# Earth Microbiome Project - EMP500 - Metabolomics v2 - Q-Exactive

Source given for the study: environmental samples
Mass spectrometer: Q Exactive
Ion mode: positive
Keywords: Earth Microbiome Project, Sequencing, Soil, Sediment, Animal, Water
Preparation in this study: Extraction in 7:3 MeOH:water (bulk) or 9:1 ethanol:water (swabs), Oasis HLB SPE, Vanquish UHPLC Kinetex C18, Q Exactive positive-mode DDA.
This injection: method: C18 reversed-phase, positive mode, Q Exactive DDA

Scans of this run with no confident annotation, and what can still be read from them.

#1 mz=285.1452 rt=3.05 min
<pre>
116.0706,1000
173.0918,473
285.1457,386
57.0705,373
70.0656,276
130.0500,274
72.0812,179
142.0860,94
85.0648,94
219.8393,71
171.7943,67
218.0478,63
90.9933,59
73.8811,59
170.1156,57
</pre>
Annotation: Tentative formulas, best first: C13H21N2O5+ (74% of fragment height). If right, neutral C13H20N2O5, [M+H]+. If C13H21N2O5+: fragment formulas: 173.0918 C7H13N2O3+, 142.0860 C7H12NO2+, 130.0500 C5H8NO3+, 116.0706 C5H10NO2+, 85.0648 C5H9O+, 72.0812 C4H10N+, 70.0656 C4H8N+, 57.0705 C4H9+.

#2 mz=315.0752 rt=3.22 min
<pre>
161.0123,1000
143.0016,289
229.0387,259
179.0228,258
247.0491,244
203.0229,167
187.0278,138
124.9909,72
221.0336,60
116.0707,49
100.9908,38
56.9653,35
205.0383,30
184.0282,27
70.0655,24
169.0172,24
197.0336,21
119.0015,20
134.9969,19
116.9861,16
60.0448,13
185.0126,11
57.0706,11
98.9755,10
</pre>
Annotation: Unknown.

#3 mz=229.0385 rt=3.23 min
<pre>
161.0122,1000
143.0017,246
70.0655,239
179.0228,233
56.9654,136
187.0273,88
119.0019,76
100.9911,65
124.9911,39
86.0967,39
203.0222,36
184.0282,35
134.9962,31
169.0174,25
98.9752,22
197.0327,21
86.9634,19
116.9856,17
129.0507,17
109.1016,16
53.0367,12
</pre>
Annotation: Likely calcium adduct ion: CaC8H13O5+. Confidence 0.74.

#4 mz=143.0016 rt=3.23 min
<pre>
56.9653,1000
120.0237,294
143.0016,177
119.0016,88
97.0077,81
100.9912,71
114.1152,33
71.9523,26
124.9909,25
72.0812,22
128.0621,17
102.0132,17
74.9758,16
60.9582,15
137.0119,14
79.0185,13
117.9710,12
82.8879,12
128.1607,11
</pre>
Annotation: Likely inorganic or metal-containing ion. Confidence 0.80.

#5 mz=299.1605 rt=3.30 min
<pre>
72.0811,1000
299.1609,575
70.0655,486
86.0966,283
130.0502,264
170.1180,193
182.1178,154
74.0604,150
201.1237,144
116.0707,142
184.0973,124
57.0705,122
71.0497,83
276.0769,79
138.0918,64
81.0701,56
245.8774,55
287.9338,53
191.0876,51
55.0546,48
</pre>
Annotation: Likely formula C14H22N2O5 ([M+H]+, ion C14H23N2O5+). Confidence 0.79.
Peak formulas, by exact mass: 299.1609 C14H23N2O5+ (precursor) | 201.1237 C9H17N2O3+ (C5H6O2 lost) | 184.0973 C9H14NO3+ | 182.1178 C10H16NO2+ | 170.1180 C9H16NO2+ | 138.0918 C8H12NO+ | 130.0502 C5H8NO3+ | 116.0707 C5H10NO2+ | 86.0966 C5H12N+ | 81.0701 C6H9+ | 74.0604 C3H8NO+ | 72.0811 C4H10N+ | 71.0497 C4H7O+ | 70.0655 C4H8N+ | 57.0705 C4H9+ | 55.0546 C4H7+

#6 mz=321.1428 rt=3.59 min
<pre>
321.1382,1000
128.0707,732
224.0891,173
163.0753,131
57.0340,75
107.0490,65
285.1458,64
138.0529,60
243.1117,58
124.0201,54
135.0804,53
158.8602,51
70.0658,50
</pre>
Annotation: Fragments with one fitting formula: 135.0804 C9H11O+, 128.0707 C6H10NO2+, 107.0490 C7H7O+, 70.0658 C4H8N+, 57.0340 C3H5O+.

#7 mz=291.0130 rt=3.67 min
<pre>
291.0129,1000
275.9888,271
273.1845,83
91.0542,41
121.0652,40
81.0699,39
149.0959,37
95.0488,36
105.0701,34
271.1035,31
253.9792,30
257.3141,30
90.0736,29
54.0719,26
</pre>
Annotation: Fragments with one fitting formula: 81.0699 C6H9+.

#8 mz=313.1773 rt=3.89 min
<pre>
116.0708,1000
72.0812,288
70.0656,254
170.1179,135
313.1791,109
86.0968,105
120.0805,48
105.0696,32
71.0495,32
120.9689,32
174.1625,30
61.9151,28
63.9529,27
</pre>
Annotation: Best ion formula, uncertain: C15H25N2O5+. Confidence 0.66.
Peak formulas, by exact mass: 313.1791 C15H25N2O5+ (precursor) | 170.1179 C9H16NO2+ | 120.0805 C8H10N+ | 116.0708 C5H10NO2+ | 86.0968 C5H12N+ | 72.0812 C4H10N+ | 70.0656 C4H8N+

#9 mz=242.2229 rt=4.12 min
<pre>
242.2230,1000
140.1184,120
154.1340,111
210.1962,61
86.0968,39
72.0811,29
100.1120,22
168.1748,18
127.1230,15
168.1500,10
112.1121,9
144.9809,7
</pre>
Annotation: Likely formula C13H27N3O ([M+H]+, ion C13H28N3O+). Confidence 0.82.
Peak formulas, by exact mass: 242.2230 C13H28N3O+ (precursor) | 210.1962 C12H24N3+ (CH4O lost) | 168.1748 C11H22N+ (C2H6N2O lost) | 168.1500 C9H18N3+ (C4H10O lost) | 154.1340 C8H16N3+ (C5H12O lost) | 140.1184 C7H14N3+ | 127.1230 C7H15N2+ | 112.1121 C7H14N+ | 100.1120 C6H14N+ | 86.0968 C5H12N+ | 72.0811 C4H10N+

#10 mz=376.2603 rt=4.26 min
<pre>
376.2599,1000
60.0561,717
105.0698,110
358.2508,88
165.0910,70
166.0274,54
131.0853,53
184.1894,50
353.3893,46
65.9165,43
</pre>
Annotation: Best ion formula, uncertain: C21H34N3O3+. Confidence 0.66.
Peak formulas, by exact mass: 376.2599 C21H34N3O3+ (precursor) | 165.0910 C10H13O2+ | 131.0853 C10H11+ | 105.0698 C8H9+

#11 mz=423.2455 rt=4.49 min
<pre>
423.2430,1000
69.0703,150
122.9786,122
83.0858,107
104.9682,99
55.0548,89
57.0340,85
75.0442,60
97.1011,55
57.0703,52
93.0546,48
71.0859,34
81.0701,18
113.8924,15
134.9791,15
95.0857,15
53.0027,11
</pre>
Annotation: Fragments with one fitting formula: 97.1011 C7H13+, 95.0857 C7H11+, 93.0546 C3H9O3+, 83.0858 C6H11+, 81.0701 C6H9+, 75.0442 C3H7O2+, 71.0859 C5H11+, 69.0703 C5H9+, 57.0703 C4H9+, 57.0340 C3H5O+, 55.0548 C4H7+.

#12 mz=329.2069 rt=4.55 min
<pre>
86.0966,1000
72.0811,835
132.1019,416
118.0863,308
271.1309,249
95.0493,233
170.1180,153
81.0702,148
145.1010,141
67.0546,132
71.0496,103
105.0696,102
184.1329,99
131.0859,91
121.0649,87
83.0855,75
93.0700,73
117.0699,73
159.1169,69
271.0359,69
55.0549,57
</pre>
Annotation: Fragments with one fitting formula: 170.1180 C9H16NO2+, 159.1169 C12H15+, 145.1010 C11H13+, 132.1019 C6H14NO2+, 131.0859 C10H11+, 121.0649 C8H9O+, 118.0863 C5H12NO2+, 117.0699 C9H9+, 105.0696 C8H9+, 95.0493 C6H7O+, 93.0700 C7H9+, 86.0966 C5H12N+, 83.0855 C6H11+, 81.0702 C6H9+, 72.0811 C4H10N+, 71.0496 C4H7O+, 67.0546 C5H7+, 55.0549 C4H7+. Tentative formulas, best first: C16H29N2O5+ (91% of fragment height).

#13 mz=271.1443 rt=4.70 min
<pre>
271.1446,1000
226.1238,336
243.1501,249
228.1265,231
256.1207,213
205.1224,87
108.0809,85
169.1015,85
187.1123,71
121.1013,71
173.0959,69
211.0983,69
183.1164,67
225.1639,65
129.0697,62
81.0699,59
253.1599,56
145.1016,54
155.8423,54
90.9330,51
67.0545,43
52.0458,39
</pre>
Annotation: Best ion formula, uncertain: C16H19N2O2+. Confidence 0.84.
Peak formulas, by exact mass: 271.1446 C16H19N2O2+ (precursor) | 256.1207 C15H16N2O2+• | 243.1501 C15H19N2O+ (CO lost) | 228.1265 C14H16N2O+• | 226.1238 C15H16NO+ (CH3NO lost) | 205.1224 C13H17O2+ (C3H2N2 lost) | 187.1123 C13H15O+ (C3H4N2O lost) | 183.1164 C14H15+ (C2H4N2O2 lost) | 173.0959 C12H13O+ (C4H6N2O lost) | 169.1015 C13H13+ | 145.1016 C11H13+ | 129.0697 C10H9+ | 121.1013 C9H13+ | 108.0809 C7H10N+ | 81.0699 C6H9+ | 67.0545 C5H7+

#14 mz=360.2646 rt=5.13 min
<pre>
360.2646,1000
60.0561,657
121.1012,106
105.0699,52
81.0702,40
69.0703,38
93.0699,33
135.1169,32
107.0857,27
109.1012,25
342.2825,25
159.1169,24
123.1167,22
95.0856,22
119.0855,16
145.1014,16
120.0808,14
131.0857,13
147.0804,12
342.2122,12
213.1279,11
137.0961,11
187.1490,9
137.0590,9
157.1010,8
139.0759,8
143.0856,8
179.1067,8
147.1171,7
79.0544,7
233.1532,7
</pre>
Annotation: Best ion formula, uncertain: C21H34N3O2+. Confidence 0.86.
Peak formulas, by exact mass: 360.2646 C21H34N3O2+ (precursor) | 135.1169 C10H15+ | 121.1012 C9H13+ | 107.0857 C8H11+ | 105.0699 C8H9+ | 93.0699 C7H9+ | 81.0702 C6H9+ | 69.0703 C5H9+

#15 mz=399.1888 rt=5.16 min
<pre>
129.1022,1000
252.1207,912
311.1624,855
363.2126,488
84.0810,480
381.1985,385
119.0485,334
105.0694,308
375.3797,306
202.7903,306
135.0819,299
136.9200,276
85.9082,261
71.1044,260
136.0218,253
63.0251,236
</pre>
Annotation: Neutral losses: HCl to 363.2126. Fragments with one fitting formula: 129.1022 C6H13N2O+, 84.0810 C5H10N+.

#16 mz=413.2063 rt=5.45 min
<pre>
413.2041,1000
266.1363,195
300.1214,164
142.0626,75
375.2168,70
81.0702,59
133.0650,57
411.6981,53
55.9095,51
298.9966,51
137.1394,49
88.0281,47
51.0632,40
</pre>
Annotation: Likely formula C21H30N2O5 ([M+Na]+, ion C21H30N2NaO5+). Another ion of the same compound would help confirm this. Confidence 0.87.
Peak formulas, by exact mass: 413.2041 C21H30N2NaO5+ (precursor) | 300.1214 C15H19NNaO4+ | 266.1363 C12H21NNaO4+ | 142.0626 C8H9NNa+ | 133.0650 C9H9O+ | 81.0702 C6H9+
